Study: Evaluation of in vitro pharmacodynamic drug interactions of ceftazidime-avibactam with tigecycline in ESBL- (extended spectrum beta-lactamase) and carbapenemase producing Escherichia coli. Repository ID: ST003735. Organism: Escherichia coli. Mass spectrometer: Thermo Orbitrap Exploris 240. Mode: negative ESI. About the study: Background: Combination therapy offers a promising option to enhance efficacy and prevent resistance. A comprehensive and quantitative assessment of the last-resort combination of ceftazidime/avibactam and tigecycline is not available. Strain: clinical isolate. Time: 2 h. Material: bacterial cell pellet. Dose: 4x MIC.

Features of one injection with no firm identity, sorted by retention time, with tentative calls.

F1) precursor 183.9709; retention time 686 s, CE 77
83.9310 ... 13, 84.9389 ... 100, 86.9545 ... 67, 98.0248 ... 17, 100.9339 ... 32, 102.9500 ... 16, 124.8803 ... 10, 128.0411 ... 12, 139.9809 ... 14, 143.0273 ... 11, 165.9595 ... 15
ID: Likely inorganic or metal-containing ion. Estimated probability 0.80.

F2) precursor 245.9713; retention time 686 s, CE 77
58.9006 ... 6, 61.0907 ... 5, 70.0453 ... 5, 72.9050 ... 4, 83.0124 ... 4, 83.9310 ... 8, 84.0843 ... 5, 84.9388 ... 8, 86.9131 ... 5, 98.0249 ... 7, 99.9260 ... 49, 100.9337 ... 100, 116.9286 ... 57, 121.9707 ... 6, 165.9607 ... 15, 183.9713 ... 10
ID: Likely inorganic or metal-containing ion. Estimated probability 0.80.

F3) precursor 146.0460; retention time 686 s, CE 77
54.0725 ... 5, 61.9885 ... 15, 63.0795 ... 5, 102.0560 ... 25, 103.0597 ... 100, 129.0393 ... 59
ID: Composition C5H8NO4-; not identified further. Much of the strong signal is not assigned to this ion.

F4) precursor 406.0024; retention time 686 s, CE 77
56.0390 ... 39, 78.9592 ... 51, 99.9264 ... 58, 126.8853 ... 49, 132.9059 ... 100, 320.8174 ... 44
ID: Likely inorganic or metal-containing ion. Estimated probability 0.80.

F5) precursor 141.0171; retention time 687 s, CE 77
59.0139 ... 100 <C2H3O2- (loss of C2H3NaO2)>
ID: Ion formula probably C4H6NaO4-. Another ion of the same compound would help confirm this. Estimated probability 0.86.

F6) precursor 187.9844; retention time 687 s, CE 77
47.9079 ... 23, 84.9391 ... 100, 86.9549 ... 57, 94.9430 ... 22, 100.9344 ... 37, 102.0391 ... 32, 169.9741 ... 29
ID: Likely inorganic or metal-containing ion. Estimated probability 0.80.

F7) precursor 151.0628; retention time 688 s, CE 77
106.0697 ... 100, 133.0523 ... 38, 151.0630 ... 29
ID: Ion formula probably C6H7N4O-. A better scan would help confirm this. Much of the strong signal is not assigned to this ion.

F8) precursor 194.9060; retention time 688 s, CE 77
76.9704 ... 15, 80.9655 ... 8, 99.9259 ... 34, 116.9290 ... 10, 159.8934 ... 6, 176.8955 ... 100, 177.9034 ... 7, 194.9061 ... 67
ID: Likely inorganic or metal-containing ion. Estimated probability 0.80.

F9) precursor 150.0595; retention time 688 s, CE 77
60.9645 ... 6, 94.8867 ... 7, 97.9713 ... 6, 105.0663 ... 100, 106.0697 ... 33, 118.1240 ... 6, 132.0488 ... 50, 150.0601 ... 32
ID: Losses from the precursor: H2O to 132.0488.

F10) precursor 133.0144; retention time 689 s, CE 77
71.0140 ... 79 <C3H3O2- (loss of CH2O3)>, 115.0040 ... 100 <C4H3O4- (loss of H2O)>, 133.0151 ... 41 <precursor>
ID: [M-H]- of C4H6O5, probably Malic acid, O=C(O)CC(O)C(=O)O. Estimated probability 0.82. The spectrum may be mixed.
Ranked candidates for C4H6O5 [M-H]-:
- Malic acid, O=C(O)CC(O)C(=O)O: 0.82
- 2,3-dihydroxy-4-oxobutanoic acid, O=CC(O)C(O)C(=O)O: 0.03
- not listed: 0.15

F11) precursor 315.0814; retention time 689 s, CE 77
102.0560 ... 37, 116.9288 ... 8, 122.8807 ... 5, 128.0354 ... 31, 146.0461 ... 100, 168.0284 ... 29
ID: Unassigned.

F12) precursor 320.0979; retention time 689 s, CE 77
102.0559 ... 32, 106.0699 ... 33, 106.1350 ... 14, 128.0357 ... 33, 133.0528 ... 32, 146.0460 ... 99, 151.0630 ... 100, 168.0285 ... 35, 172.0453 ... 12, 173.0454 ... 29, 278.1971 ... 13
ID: Likely magnesium adduct ion: MgC12H16N4O5-. Estimated probability 0.50.

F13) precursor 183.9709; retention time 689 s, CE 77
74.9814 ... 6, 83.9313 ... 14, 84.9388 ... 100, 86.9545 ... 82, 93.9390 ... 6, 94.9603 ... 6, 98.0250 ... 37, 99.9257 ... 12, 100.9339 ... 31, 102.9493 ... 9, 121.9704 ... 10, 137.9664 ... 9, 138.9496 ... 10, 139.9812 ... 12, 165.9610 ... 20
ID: Likely inorganic or metal-containing ion. Estimated probability 0.80.

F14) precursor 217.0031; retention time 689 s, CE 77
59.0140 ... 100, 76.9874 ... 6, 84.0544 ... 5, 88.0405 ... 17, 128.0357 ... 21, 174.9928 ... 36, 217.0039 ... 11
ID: Losses from the precursor: C2H2O to 174.9928. Tentative formulas, best first: C4H11O6P2- 0.20.

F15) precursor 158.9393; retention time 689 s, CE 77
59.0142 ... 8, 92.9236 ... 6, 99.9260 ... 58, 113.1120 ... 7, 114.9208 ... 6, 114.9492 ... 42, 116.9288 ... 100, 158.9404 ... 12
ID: Likely inorganic or metal-containing ion. Estimated probability 0.80.

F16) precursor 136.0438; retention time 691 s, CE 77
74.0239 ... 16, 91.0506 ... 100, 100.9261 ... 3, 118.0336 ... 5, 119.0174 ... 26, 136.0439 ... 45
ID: Ion formula probably C4H10NO2S-.
